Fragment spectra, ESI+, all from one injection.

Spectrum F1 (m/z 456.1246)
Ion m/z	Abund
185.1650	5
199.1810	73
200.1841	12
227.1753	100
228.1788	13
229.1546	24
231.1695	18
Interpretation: Ranked ion formulas (unconfirmed): C19H26N3O6S2+, score 0.12. Observed at 5.5 min.

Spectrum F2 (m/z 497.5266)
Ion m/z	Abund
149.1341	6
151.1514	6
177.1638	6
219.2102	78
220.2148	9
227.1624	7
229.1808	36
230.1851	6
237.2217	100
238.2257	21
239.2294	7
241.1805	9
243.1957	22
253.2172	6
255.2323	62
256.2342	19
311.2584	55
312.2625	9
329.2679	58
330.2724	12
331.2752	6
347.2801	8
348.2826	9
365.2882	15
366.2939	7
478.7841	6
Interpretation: Ranked ion formulas (unconfirmed): C33H69O2+, score 0.33. Observed at 6.4 min.

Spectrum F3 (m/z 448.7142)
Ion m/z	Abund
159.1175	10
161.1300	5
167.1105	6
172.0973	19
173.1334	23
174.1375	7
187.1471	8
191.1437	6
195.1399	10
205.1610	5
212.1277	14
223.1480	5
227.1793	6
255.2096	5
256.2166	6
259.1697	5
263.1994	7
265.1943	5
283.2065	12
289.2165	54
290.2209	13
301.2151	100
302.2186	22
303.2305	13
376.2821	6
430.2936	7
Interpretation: By mass alone: 173.1334 C13H17+, 159.1175 C12H15+. Observed at 11.4 min.

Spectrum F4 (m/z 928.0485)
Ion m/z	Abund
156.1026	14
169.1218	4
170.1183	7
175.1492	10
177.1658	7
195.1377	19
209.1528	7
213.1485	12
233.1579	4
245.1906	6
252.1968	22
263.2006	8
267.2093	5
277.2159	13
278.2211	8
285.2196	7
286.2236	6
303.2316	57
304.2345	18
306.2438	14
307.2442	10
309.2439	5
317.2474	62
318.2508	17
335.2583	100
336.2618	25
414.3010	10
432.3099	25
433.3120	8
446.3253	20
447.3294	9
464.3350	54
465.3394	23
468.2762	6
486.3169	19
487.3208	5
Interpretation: By mass alone: 170.1183 C9H16NO2+, 156.1026 C8H14NO2+. Observed at 12.9 min.

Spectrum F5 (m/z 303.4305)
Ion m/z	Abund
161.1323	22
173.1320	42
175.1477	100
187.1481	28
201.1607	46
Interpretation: No confident match or formula. Observed at 13.2 min.

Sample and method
Source: Sorangium cellulosum
Instrument: maXis 4G
Study design: Method development for SPL-MS2, a data acquisition approach for LC-MS2 of myxobacterial extracts, compared with standard auto-MS2. Two Sorangium cellulosum strains were grown in several media, and extracts pooled from three biological replicates were measured in technical triplicate, together with medium blanks.
Strain: So ce38
Medium: A medium
Extract: culture extract
Method: SPL-MS2
Data set: Sorangium cellulosum So ce38 and So ceGT47, various media, auto-MS2 and SPL-MS2
Keywords: myxobacteria, Sorangium cellulosum, SPL-MS2
